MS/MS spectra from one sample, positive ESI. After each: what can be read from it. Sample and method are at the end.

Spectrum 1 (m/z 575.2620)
++++, > 50 %: 273.112 [C16H17O4+] | +++, 20–50 %: 231.102 [C14H15O3+] | ++, 5–20 %: 274.119 [C16H18O4+•]; 245.117 [C15H17O3+]; 231.064 [C13H11O4+]; 255.102 [C16H15O3+]; 151.077; 257.151; 199.075 [C13H11O2+]; 302.152 | +, ≤ 5 %: 512.243; 303.158 [C18H23O4+]; 229.085 [C14H13O3+]; 227.107 [C15H15O2+]; 259.096; 216.075; 229.117; 481.234; 207.067; 212.083; 275.163; 135.116
What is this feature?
Ion formula probably C34H39O8+. Observed at 10.6 min.

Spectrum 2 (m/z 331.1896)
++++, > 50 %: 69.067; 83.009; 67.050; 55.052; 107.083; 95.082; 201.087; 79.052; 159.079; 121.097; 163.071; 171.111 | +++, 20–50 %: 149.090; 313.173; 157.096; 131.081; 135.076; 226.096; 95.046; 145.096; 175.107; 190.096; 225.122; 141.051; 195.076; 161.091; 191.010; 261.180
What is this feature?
Ion formula probably C20H27O4+. Some main peaks are unassigned, so the spectrum may be mixed. Observed at 10.6 min.

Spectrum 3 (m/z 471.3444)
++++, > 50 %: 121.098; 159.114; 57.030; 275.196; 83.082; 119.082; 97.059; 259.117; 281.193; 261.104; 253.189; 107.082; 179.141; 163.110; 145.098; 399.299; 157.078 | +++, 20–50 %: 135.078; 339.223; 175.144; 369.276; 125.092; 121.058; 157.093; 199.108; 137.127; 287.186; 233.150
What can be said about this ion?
Ion formula probably C30H47O4+. Some main peaks are unassigned, so the spectrum may be mixed. Observed at 10.6 min.

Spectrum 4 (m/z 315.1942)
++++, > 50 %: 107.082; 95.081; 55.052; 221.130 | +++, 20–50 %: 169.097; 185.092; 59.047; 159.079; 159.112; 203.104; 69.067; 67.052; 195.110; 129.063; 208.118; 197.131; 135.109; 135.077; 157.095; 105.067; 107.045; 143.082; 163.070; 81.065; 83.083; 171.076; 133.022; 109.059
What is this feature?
Ion formula probably C20H27O3+. Some main peaks are unassigned, so the spectrum may be mixed. Observed at 10.6 min.

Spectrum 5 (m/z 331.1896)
++++, > 50 %: 83.013 [C4H3O2+] | +++, 20–50 %: 95.085 [C7H11+]; 93.071 [C7H9+] | ++, 5–20 %: 105.070 [C8H9+]; 213.091 [C14H13O2+]; 57.034 [C3H5O+]; 159.080 [C11H11O+]; 107.085 [C8H11+]; 69.069 [C5H9+]; 145.099; 161.096 [C11H13O+]; 133.100 [C10H13+]; 157.100; 109.100; 131.086 [C10H11+]; 119.085; 69.033 [C4H5O+]; 121.100; 187.110; 191.105; 151.038 [C8H7O3+]; 181.102; 225.125; 197.097 [C14H13O+]; 123.080 [C8H11O+]; 149.097; 55.055; 161.134
Which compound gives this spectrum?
Ion C20H27O4+, likely [M+H]+ of C20H26O4; structure open. Observed at 10.6 min.

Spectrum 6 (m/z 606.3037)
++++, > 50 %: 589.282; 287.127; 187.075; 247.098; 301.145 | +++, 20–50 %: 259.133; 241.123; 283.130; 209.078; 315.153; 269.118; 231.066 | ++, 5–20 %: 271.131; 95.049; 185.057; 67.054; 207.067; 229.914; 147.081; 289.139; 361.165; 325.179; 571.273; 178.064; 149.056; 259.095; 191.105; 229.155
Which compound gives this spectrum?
Precursor loses NH3 to 589.282. Fragments with one fitting formula: 67.054 C5H7+. Observed at 10.6 min.

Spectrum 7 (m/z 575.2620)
++++, > 50 %: 273.113 [C16H17O4+]; 231.102 [C14H15O3+] | ++, 5–20 %: 245.117 [C15H17O3+]; 259.095; 255.100; 187.075 [C12H11O2+]; 231.065 [C13H11O4+]; 199.076 [C13H11O2+] | +, ≤ 5 %: 59.049 [C3H7O+]; 232.102; 229.086 [C14H13O3+]; 147.116 [C11H15+]; 257.150; 215.072; 287.164; 274.115; 139.109; 303.156; 341.176; 234.162; 216.079; 71.048; 81.070; 275.162; 227.105; 324.207; 543.320
Identity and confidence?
Ion formula probably C34H39O8+. Observed at 10.6 min.

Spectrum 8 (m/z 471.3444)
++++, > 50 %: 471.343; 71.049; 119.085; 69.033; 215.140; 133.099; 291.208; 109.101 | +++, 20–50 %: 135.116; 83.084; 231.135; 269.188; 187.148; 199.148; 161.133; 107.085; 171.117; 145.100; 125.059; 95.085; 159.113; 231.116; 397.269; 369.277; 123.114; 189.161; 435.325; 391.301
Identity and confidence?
Precursor loses 2 H2O to 435.325. Fragments with one fitting formula: 171.117 C13H15+, 161.133 C12H17+, 159.113 C7H15N2O2+, 119.085 C9H11+, 109.101 C8H13+, 107.085 C8H11+, 95.085 C7H11+, 69.033 C4H5O+. Observed at 10.6 min.

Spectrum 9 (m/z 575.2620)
++++, > 50 %: 273.112 [C16H17O4+]; 231.101 [C14H15O3+] | ++, 5–20 %: 245.116 [C15H17O3+]; 199.075 [C13H11O2+]; 229.085 [C14H13O3+]; 227.107 [C15H15O2+]; 274.119; 259.096 [C15H15O4+]; 241.086 [C15H13O3+] | +, ≤ 5 %: 255.102 [C16H15O3+]; 302.150; 203.107; 408.186; 215.104; 257.153; 103.051; 125.095; 269.116; 215.073; 190.094
Identity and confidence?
Ion formula probably C34H39O8+. Observed at 10.6 min.

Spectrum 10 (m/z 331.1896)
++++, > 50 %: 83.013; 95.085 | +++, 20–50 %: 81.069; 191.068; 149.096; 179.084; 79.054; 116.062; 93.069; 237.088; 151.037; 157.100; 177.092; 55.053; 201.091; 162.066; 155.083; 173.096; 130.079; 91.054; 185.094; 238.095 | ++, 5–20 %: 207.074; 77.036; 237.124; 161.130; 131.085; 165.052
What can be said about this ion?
The ion is C20H27O4+. Observed at 10.7 min.

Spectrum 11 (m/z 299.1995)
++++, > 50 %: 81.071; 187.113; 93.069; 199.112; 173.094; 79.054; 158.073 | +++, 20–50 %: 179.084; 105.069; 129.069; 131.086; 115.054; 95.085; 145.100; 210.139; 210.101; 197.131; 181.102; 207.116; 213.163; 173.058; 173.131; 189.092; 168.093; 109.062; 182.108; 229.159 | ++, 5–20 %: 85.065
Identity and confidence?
The ion is C20H27O2+. Observed at 10.7 min.

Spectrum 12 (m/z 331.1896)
++++, > 50 %: 83.013 [C4H3O2+] | +++, 20–50 %: 95.085 [C7H11+]; 57.034 [C3H5O+]; 93.070 [C7H9+]; 55.055 [C4H7+]; 69.071 [C5H9+]; 81.069 [C6H9+]; 196.122 | ++, 5–20 %: 85.029 [C4H5O2+]; 116.060; 229.085; 131.086 [C10H11+]; 121.099; 67.055 [C5H7+]; 109.066; 187.112 [C13H15O+]; 159.118 [C12H15+]; 188.083 [C12H12O2+•]; 157.064 [C11H9O+]; 160.088 [C11H12O+•]; 199.110; 234.137; 201.089; 123.080 [C8H11O+]; 145.102 [C11H13+]; 57.070 [C4H9+]; 193.083; 239.106
What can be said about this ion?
Ion C20H27O4+, likely [M+H]+ of C20H26O4; structure open. Observed at 10.7 min.

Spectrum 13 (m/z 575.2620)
++++, > 50 %: 273.112 [C16H17O4+]; 231.102 [C14H15O3+] | ++, 5–20 %: 245.118 [C15H17O3+]; 199.075 [C13H11O2+]; 274.118 | +, ≤ 5 %: 257.153 [C17H21O2+]; 227.108; 255.104; 187.075; 259.097; 231.065; 216.078; 171.080; 275.163
What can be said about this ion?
Ion formula probably C34H39O8+. Observed at 10.7 min.

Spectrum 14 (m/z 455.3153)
++++, > 50 %: 121.100 [C9H13+]; 69.070 [C5H9+]; 95.086 [C7H11+]; 239.182; 135.081 [C9H11O+]; 93.069 [C7H9+]; 133.099 | +++, 20–50 %: 161.132 [C12H17+]; 119.086 [C9H11+]; 225.163; 161.094; 419.295 [C29H39O2+ loss of 2 H2O]; 208.123; 135.116 [C10H15+]; 83.048 [C5H7O+]; 151.111 [C10H15O+]; 455.316 [C29H43O4+ precursor]; 249.155; 91.053; 55.054 [C4H7+]; 215.143 [C15H19O+]; 273.185 [C18H25O2+]; 187.108; 197.131; 59.060; 79.054 [C6H7+]; 199.145; 161.057
What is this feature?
Ion formula probably C29H43O4+. Observed at 10.7 min.

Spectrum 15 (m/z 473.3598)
++++, > 50 %: 121.102 [C9H13+]; 107.086 [C8H11+]; 95.085 [C7H11+] | +++, 20–50 %: 161.132 [C12H17+]; 125.096 [C8H13O+]; 187.148 [C14H19+]; 95.050 [C6H7O+]; 437.337; 329.212 [C21H29O3+]; 109.101 [C8H13+]; 455.354 [C30H47O3+ loss of H2O]; 119.084; 69.069 [C5H9+]; 149.093; 127.111 [C8H15O+]; 255.175 [C18H23O+]; 265.195; 213.165 [C16H21+]; 214.170; 175.148 [C13H19+]; 133.103 | ++, 5–20 %: 165.127 [C11H17O+]; 189.162; 351.233; 71.048; 173.099; 267.211 [C20H27+]; 99.081 [C6H11O+]
What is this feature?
Ion C30H49O4+, likely [M+H]+ of C30H48O4; structure open. Observed at 10.7 min.

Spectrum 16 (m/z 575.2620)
++++, > 50 %: 273.113 [C16H17O4+]; 231.102 [C14H15O3+] | ++, 5–20 %: 245.118 [C15H17O3+]; 199.075 [C13H11O2+]; 274.120; 227.106 [C15H15O2+] | +, ≤ 5 %: 187.075 [C12H11O2+]; 255.103; 231.065; 257.152; 232.104; 171.082; 229.085; 216.078
Best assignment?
Ion formula probably C34H39O8+. Observed at 10.7 min.

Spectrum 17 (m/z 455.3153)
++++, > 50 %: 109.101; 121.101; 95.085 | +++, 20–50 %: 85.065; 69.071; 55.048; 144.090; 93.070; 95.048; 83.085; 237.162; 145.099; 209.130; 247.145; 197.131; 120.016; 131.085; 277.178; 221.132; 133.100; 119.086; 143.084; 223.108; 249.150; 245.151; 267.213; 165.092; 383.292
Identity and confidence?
Fragments with one fitting formula: 165.092 C10H13O2+, 121.101 C9H13+, 119.086 C9H11+, 109.101 C8H13+, 95.085 C7H11+, 93.070 C7H9+, 85.065 C5H9O+, 83.085 C6H11+. Observed at 10.7 min.

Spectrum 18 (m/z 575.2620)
++++, > 50 %: 273.113 [C16H17O4+]; 231.102 [C14H15O3+] | ++, 5–20 %: 199.075 [C13H11O2+]; 274.118; 245.118 [C15H17O3+]; 231.065 [C13H11O4+]; 232.105; 229.086 [C14H13O3+]; 255.103; 275.163 [C17H23O3+] | +, ≤ 5 %: 227.107 [C15H15O2+]; 259.097 [C15H15O4+]; 302.152; 213.092; 203.108; 215.070; 230.092; 201.055; 201.092; 303.161; 257.154; 229.120; 216.079; 187.076
What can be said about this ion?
Ion formula probably C34H39O8+. Observed at 10.7 min.

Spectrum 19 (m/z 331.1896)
++++, > 50 %: 83.013 [C4H3O2+] | +++, 20–50 %: 67.055 [C5H7+]; 85.029 [C4H5O2+]; 95.086 [C7H11+]; 155.086 [C12H11+]; 107.085 [C8H11+]; 105.070 [C8H9+]; 81.070 [C6H9+]; 128.060 | ++, 5–20 %: 121.099; 132.088; 55.054 [C4H7+]; 161.094; 57.034 [C3H5O+]; 135.081 [C9H11O+]; 83.048; 185.095 [C13H13O+]; 137.094; 187.113; 115.054 [C9H7+]; 91.055 [C7H7+]; 133.062; 169.101 [C13H13+]; 123.116 [C9H15+]; 119.083; 143.084; 154.076; 93.071
Best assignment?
Ion formula probably C20H27O4+. Observed at 10.7 min.

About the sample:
Species: Sandwithia guyanensis
Mass spectrometer: 6520 Quadrupole Time-of-Flight LC/MS
Preparation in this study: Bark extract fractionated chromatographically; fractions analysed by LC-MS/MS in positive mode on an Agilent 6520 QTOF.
Sample: material: bark; fraction: F9
Title: Sandwithia guyanensis extract and fractions
